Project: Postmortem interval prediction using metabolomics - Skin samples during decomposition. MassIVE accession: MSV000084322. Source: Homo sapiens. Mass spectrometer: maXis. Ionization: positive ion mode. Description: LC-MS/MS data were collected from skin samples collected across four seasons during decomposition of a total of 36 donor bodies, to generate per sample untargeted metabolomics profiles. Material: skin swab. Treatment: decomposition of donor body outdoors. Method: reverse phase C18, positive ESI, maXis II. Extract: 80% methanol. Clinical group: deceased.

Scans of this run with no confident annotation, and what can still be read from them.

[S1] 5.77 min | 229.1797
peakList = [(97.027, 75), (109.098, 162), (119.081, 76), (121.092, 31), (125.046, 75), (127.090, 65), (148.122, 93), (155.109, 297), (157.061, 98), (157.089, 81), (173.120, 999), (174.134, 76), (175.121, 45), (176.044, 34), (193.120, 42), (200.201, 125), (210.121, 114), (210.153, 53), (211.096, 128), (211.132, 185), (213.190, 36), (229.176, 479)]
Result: The ion is C13H25O3+. A better scan would help confirm this. Some main peaks are unassigned, so the spectrum may be mixed.

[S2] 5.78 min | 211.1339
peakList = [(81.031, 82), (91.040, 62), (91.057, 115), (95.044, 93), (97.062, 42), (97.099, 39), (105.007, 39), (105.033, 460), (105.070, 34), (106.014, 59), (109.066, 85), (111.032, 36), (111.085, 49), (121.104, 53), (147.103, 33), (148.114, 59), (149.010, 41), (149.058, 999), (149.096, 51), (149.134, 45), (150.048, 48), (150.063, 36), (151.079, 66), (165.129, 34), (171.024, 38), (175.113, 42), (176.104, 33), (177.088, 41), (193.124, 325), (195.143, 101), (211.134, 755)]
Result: Likely formula C12H18O3 ([M+H]+, ion C12H19O3+). A better scan would help confirm this.
Assigned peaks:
- m/z 91.040 C3H7O3+
- m/z 105.033 C7H5O+
- m/z 109.066 C7H9O+
- m/z 149.058 C9H9O2+ loss of C3H10O
- m/z 149.096 C10H13O+ loss of C2H6O2
- m/z 175.113 C12H15O+ loss of 2 H2O
- m/z 193.124 C12H17O2+ loss of H2O
- m/z 211.134 C12H19O3+ (precursor)

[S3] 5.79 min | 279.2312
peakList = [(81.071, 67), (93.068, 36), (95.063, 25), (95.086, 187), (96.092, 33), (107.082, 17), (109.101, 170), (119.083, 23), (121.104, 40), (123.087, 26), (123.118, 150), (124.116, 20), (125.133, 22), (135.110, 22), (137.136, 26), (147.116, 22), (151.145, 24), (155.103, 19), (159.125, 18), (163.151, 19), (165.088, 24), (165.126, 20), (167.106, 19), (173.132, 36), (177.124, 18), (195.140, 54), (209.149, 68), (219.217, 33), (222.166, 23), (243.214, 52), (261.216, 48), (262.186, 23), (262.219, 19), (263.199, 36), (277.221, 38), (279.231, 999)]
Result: The ion is C18H31O2+.
Assigned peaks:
- m/z 81.071 C6H9+
- m/z 93.068 C7H9+
- m/z 95.086 C7H11+
- m/z 109.101 C8H13+
- m/z 123.118 C9H15+
- m/z 125.133 C9H17+
- m/z 147.116 C11H15+
- m/z 165.126 C11H17O+
- m/z 167.106 C10H15O2+
- m/z 195.140 C12H19O2+ loss of C6H12
- m/z 243.214 C18H27+ loss of 2 H2O
- m/z 263.199 C17H27O2+ loss of CH4
- m/z 279.231 C18H31O2+ (precursor)

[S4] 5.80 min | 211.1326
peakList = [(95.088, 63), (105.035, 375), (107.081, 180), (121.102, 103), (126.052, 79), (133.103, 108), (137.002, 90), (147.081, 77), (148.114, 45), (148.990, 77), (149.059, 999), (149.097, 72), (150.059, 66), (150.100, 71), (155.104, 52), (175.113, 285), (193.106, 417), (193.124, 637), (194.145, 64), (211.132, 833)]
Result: Tentative composition C12H19O3+.
Assigned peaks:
- m/z 105.035 C7H5O+
- m/z 121.102 C9H13+ loss of C3H6O3
- m/z 133.103 C10H13+ loss of C2H6O3
- m/z 147.081 C10H11O+ loss of C2H8O2
- m/z 149.059 C9H9O2+ loss of C3H10O
- m/z 149.097 C10H13O+ loss of C2H6O2
- m/z 175.113 C12H15O+ loss of 2 H2O
- m/z 193.124 C12H17O2+ loss of H2O
- m/z 211.132 C12H19O3+ (precursor)

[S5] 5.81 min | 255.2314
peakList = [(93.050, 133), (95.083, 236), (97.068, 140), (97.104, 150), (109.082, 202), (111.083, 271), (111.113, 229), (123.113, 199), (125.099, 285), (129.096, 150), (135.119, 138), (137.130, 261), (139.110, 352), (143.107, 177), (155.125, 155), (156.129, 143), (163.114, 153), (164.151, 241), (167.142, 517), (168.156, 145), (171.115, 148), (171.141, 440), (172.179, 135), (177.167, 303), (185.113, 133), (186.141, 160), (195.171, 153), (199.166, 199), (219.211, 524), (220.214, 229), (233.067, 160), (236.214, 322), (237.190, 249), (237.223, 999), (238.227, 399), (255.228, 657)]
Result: Ranked ion formulas (unconfirmed): C16H31O2+ (36% of fragment height). Assuming C16H31O2+: main product ions: 237.223 C16H29O+, 219.211 C16H27+, 167.142 C11H19O+, 143.107 C8H15O2+. Neutral losses: H2O to 237.223, 2 H2O to 219.211.

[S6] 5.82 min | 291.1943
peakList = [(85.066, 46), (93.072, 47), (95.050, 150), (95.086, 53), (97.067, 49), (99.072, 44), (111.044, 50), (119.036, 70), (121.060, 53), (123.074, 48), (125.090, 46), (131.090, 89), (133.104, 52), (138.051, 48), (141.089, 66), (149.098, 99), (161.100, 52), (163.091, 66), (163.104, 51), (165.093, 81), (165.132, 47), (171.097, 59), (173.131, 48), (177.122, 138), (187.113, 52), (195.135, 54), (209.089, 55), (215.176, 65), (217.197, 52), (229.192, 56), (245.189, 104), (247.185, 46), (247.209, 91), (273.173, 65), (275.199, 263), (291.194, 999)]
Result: Tentative composition C18H27O3+.

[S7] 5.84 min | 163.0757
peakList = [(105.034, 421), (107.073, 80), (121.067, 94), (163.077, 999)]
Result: The ion is C10H11O2+. A better scan would help confirm this.
Possible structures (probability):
- Allyl benzoate, C=CCOC(=O)c1ccccc1 as [M+H]+, p=16%
- Benzoylacetone, CC(=O)CC(=O)c1ccccc1 as [M+H]+, p=14%
- 3-hydroxypropyl benzoate, O=C(OCCCO)c1ccccc1 as [M+H-H2O]+, p=4%
- not listed, p=66%
Assigned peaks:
- m/z 105.034 C7H5O+ loss of C3H6O
- m/z 163.077 C10H11O2+ (precursor)

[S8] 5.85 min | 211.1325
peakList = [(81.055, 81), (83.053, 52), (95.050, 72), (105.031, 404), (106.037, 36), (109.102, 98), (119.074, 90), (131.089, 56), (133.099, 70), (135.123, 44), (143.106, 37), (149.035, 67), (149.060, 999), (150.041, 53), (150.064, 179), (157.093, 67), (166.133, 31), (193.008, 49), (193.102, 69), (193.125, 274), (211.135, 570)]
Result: Likely formula C12H18O3 ([M+H]+, ion C12H19O3+). A better scan would help confirm this.
Assigned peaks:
- m/z 95.050 C6H7O+
- m/z 109.102 C8H13+
- m/z 149.060 C9H9O2+ loss of C3H10O
- m/z 211.135 C12H19O3+ (precursor)

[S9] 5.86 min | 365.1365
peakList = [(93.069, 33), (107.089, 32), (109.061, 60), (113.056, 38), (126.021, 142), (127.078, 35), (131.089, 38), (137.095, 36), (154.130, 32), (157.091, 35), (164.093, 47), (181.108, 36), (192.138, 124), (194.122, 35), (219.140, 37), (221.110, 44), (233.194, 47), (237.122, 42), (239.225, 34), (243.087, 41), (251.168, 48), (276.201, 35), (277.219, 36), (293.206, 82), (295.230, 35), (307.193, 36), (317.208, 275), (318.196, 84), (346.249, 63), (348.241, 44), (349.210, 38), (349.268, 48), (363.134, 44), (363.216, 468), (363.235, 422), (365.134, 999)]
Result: Tentative composition C20H22NaO5+. This ion alone may not settle the call.

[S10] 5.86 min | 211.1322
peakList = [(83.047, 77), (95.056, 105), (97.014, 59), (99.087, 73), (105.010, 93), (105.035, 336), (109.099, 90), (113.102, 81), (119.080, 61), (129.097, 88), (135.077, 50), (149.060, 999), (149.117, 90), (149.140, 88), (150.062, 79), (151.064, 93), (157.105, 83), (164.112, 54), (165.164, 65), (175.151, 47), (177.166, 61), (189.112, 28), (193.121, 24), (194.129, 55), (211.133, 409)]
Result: Tentative composition C12H19O3+.
Assigned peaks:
- m/z 105.035 C7H5O+
- m/z 149.060 C9H9O2+ loss of C3H10O
- m/z 211.133 C12H19O3+ (precursor)

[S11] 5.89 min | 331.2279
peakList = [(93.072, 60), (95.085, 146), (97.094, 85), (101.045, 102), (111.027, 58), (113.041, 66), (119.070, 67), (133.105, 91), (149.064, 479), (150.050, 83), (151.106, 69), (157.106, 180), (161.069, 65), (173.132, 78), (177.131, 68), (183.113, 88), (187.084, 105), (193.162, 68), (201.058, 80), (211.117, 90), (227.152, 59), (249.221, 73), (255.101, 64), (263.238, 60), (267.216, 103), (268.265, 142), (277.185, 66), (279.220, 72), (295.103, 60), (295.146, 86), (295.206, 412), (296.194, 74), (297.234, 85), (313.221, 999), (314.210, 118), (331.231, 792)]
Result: The ion is C21H31O3+. A better scan would help confirm this.

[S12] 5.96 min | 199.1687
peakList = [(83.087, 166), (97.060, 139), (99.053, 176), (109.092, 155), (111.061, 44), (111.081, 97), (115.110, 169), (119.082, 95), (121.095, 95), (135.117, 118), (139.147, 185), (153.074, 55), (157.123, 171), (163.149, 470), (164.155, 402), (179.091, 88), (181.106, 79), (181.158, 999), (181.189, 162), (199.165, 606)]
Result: Ranked ion formulas (unconfirmed): C12H23O2+ (54% of fragment height). If right, neutral C12H22O2, [M+H]+. Assuming C12H23O2+: peaks explained: 181.158 C12H21O+, 163.149 C12H19+, 157.123 C9H17O2+, 139.147 C10H19+, 135.117 C10H15+, 111.081 C7H11O+, 83.087 C6H11+. Neutral losses: H2O to 181.158, 2 H2O to 163.149, C3H6 to 157.123, C2H4O2 to 139.147.

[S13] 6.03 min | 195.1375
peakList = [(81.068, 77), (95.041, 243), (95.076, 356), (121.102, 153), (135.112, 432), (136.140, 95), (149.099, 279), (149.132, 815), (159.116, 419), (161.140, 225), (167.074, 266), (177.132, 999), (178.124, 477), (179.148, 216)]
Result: Neutral losses: 2 H2O to 159.116, CH2O2 to 149.132. Low-mass fragments fit 121.102 C9H13+.

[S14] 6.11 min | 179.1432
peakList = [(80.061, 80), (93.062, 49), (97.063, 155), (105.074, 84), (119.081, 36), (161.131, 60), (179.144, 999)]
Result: Tentative composition C12H19O+.
Possible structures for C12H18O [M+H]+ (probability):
- 4a,8-Dimethyl-4,4a,5,6,7,8-hexahydro-3H-, CC1CCCC2(C)CCC(=O)C=C12, p=16%
- 4,4,7a-trimethyl-3a,5,6,7-tetrahydroinden-1-one, CC1(C)CCCC2(C)C(=O)C=CC12, p=8%
- CC12CCCCCC1=CC(=O)CC2, p=7%
- 9a-methyl-2,3,4,7,8,9-hexahydro-1H-benzo[7]annulen-6-one, CC12CCCCC1=CC(=O)CCC2, p=5%
- not listed, p=64%
Assigned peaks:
- m/z 97.063 C6H9O+ loss of C6H10
- m/z 161.131 C12H17+ loss of H2O
- m/z 179.144 C12H19O+ (precursor)

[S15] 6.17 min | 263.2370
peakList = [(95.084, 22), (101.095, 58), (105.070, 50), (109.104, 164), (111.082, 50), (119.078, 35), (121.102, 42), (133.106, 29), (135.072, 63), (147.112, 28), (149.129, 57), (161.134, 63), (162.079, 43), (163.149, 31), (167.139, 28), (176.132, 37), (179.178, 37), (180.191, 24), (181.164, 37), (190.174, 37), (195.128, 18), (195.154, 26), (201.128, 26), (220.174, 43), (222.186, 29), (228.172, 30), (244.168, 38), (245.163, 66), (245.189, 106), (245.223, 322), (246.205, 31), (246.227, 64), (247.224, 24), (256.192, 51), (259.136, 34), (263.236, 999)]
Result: Tentative composition C18H31O+.
